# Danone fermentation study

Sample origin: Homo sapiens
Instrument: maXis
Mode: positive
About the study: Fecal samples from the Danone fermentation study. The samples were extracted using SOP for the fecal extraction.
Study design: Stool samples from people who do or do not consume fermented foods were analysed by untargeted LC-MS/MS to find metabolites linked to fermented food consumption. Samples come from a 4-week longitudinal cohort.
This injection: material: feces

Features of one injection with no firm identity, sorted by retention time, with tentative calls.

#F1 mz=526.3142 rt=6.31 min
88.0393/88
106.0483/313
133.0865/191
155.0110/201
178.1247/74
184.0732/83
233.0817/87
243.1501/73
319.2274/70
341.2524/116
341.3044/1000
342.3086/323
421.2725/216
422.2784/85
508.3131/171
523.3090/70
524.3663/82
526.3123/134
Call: The ion is C24H49NO9P+.

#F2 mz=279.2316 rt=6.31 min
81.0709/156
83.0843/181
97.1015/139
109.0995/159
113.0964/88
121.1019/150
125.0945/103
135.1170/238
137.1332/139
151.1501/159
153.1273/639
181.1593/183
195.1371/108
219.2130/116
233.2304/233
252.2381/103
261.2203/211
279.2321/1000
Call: The ion is C18H31O2+.

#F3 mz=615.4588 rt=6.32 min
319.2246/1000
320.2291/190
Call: Tentative composition C36H64NaO6+. A better scan would help confirm this. Estimated probability 0.76.
Peak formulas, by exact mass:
  319.2246 C18H32NaO3+

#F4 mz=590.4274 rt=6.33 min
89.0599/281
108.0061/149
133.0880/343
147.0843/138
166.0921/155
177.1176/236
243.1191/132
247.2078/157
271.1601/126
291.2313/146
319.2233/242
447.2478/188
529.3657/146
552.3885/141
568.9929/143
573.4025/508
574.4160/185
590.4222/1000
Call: Tentative composition C31H60NO9+. A better scan would help confirm this.

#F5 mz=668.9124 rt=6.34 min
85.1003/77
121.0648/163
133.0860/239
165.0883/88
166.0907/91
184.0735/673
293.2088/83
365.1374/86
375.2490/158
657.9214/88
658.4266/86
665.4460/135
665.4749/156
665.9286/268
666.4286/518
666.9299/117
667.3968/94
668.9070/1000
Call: By mass alone: 133.0860 C6H13O3+, 121.0648 C8H9O+.

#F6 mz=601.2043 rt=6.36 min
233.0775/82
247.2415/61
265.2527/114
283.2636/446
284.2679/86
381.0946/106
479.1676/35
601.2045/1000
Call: Tentative composition C32H34NaO10+. A better scan would help confirm this.

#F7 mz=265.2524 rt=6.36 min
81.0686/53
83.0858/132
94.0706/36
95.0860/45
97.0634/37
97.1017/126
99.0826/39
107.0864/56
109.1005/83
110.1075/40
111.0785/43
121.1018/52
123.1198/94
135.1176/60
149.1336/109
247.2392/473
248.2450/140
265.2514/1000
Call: The ion is C18H33O+.

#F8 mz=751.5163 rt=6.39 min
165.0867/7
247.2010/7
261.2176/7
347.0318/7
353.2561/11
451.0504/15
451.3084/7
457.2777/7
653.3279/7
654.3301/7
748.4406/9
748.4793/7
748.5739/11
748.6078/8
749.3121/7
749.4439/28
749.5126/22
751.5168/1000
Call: Tentative composition C37H76NaO13+. Another ion of the same compound would help confirm this.

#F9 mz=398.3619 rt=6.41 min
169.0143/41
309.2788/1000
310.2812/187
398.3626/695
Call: The ion is C24H48NO3+. A better scan would help confirm this. Estimated probability 0.94.
Peak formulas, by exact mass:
  309.2788 C20H37O2+
  398.3626 precursor

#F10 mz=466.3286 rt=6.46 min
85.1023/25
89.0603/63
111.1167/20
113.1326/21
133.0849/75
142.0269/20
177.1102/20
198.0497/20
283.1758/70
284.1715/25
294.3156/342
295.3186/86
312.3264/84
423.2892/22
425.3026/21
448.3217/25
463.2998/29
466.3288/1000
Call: Likely the lipid LPE O-18:1 (C23H48NO6P, [M+H]+). Estimated probability 0.75.
Peak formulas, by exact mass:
  111.1167 C8H15+
  113.1326 C8H17+
  142.0269 C2H9NO4P+
  294.3156 C20H40N+
  425.3026 C21H46O6P+
  466.3288 precursor

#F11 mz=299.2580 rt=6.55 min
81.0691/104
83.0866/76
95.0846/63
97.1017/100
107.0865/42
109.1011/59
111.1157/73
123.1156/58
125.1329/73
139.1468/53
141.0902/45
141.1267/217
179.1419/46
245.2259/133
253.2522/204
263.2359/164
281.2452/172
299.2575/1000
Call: C18H35O3+; most likely C18H34O3 as [M+H]+. No structure assigned. Estimated probability 0.88.
Ranked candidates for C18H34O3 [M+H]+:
  10-Oxooctadecanoic acid, CCCCCCCCC(=O)CCCCCCCCC(=O)O 26%
  FA 18:1+1O, CCCCCCCCC1OC1CCCCCCCC(=O)O 5%
  other 69%
Peak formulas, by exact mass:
  81.0691 C6H9+
  95.0846 C7H11+
  97.1017 C7H13+
  109.1011 C8H13+
  111.1157 C8H15+
  123.1156 C9H15+
  125.1329 C9H17+
  139.1468 C10H19+
  141.0902 C8H13O2+
  141.1267 C9H17O+
  245.2259 C18H29+
  253.2522 C17H33O+
  263.2359 C18H31O+
  299.2575 precursor

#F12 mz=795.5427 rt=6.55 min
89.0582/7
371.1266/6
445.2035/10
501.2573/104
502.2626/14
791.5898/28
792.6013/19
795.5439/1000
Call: Tentative composition C39H80NaO14+. Another ion of the same compound would help confirm this.

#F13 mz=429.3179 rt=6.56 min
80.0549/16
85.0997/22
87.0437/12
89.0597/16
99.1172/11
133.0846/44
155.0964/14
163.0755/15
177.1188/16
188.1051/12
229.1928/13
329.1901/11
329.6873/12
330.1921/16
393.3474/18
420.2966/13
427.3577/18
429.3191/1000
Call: Tentative composition C22H46NaO6+. A better scan would help confirm this.

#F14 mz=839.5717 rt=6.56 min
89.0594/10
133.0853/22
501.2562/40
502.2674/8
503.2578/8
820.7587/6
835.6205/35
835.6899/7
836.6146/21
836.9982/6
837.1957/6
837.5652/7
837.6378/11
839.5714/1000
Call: By mass alone: 133.0853 C6H13O3+, 89.0594 C4H9O2+.

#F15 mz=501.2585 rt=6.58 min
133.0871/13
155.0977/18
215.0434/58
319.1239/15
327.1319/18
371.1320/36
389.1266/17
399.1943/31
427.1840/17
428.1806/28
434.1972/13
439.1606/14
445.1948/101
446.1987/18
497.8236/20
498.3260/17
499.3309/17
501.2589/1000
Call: Losses from the precursor: C4H8 to 445.1948.

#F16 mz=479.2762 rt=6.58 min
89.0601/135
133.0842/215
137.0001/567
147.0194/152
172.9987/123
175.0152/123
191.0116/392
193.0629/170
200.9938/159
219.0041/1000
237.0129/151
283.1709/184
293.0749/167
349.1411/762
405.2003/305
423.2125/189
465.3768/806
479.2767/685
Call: Losses from the precursor: C4H8 to 423.2125. By mass alone: 89.0601 C4H9O2+.

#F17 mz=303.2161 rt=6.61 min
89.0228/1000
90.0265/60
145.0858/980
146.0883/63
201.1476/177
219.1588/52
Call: [M+H]+ of C16H30O5, probably dibutyl 2-butoxybutanedioate, CCCCOC(=O)CC(OCCCC)C(=O)OCCCC. Estimated probability 0.72.
Ranked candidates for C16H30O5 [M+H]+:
  dibutyl 2-butoxybutanedioate, CCCCOC(=O)CC(OCCCC)C(=O)OCCCC 72%
  bis(2-methylpropyl) 2-(2-methylpropoxy)butanedioate, CC(C)COC(=O)CC(OCC(C)C)C(=O)OCC(C)C 3%
  other 25%
Peak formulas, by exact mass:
  89.0228 C3H5O3+
  145.0858 C7H13O3+
  201.1476 C11H21O3+
  219.1588 C11H23O4+

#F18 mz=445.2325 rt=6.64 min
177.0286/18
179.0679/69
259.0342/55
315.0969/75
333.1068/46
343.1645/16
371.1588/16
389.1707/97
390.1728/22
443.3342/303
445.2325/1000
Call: Tentative composition C20H39NaO7P+.

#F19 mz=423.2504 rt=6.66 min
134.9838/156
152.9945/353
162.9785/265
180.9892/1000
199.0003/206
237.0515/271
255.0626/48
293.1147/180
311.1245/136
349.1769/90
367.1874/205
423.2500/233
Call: [M+H]+ of C20H39O7P, probably dibutyl 2-dibutoxyphosphorylbutanedioate, CCCCOC(=O)CC(C(=O)OCCCC)P(=O)(OCCCC)OCCCC. Estimated probability 0.76.
Ranked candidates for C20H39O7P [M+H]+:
  dibutyl 2-dibutoxyphosphorylbutanedioate, CCCCOC(=O)CC(C(=O)OCCCC)P(=O)(OCCCC)OCCCC 76%
  other 24%
Peak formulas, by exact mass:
  134.9838 C3H4O4P+
  152.9945 C3H6O5P+
  162.9785 C4H4O5P+
  180.9892 C4H6O6P+
  199.0003 C4H8O7P+
  237.0515 C8H14O6P+
  255.0626 C8H16O7P+
  293.1147 C12H22O6P+
  311.1245 C12H24O7P+
  349.1769 C16H30O6P+
  367.1874 C16H32O7P+
  423.2500 precursor

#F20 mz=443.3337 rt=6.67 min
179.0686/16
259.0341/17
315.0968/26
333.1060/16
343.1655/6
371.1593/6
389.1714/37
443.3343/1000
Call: The ion is C23H48NaO6+. Another ion of the same compound would help confirm this.

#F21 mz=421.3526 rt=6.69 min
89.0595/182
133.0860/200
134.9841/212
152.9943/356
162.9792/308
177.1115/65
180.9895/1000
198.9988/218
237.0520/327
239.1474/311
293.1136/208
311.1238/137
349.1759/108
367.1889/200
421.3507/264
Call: Tentative composition C23H49O6+. A better scan would help confirm this. Much of the strong signal is not assigned to this ion.

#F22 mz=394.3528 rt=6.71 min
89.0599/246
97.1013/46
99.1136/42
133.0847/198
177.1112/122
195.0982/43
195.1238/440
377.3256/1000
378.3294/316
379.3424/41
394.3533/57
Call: C21H48NO5+; most likely C21H44O5 as [M+NH4]+. No structure assigned. Likely class: Organooxygen compounds. A better scan would help confirm this. Estimated probability 0.92.
Ranked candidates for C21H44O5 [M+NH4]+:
  2-[2-[2-(2-tridecoxyethoxy)ethoxy]ethoxy]ethanol, CCCCCCCCCCCCCOCCOCCOCCOCCO 21%
  2-[2-[2-[2-(11-methyldodecoxy)ethoxy]ethoxy]ethoxy]ethanol, CC(C)CCCCCCCCCCOCCOCCOCCOCCO 9%
  CCCCCCCCCC(C)CCOCCOCCOCCOCCO (in silico) 3%
  other 67%
Peak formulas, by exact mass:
  97.1013 C7H13+
  377.3256 C21H45O5+
  394.3533 precursor

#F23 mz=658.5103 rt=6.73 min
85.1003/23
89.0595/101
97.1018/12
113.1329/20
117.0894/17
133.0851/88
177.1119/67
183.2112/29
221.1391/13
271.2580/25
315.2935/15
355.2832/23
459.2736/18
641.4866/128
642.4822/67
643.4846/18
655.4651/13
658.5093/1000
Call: The ion is C33H72NO11+. Likely class: Organooxygen compounds. A better scan would help confirm this. Estimated probability 0.91.
Peak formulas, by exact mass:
  85.1003 C6H13+
  89.0595 C4H9O2+
  97.1018 C7H13+
  113.1329 C8H17+
  133.0851 C6H13O3+
  177.1119 C8H17O4+
  183.2112 C13H27+
  355.2832 C21H39O4+
  658.5093 precursor

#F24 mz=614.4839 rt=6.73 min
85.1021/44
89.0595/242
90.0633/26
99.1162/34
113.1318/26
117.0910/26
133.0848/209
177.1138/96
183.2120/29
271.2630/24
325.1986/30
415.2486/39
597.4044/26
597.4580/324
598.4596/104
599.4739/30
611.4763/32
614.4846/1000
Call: The ion is C31H68NO10+. Likely class: Organooxygen compounds. Estimated probability 0.98.
Peak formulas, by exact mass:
  89.0595 C4H9O2+
  99.1162 C7H15+
  113.1318 C8H17+
  117.0910 C6H13O2+
  133.0848 C6H13O3+
  177.1138 C11H15NO+•
  271.2630 C17H35O2+
  614.4846 precursor

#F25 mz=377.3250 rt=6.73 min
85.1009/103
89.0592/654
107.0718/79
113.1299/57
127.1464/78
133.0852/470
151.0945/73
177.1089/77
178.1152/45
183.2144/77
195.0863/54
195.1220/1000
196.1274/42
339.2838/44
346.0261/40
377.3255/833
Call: Candidate ion formulas, none certain: C21H45O5+ (44% of fragment height). The first would be C21H44O5 as [M+H]+. Under C21H45O5+: peaks explained: 195.1220 C8H19O5+, 85.1009 C6H13+.
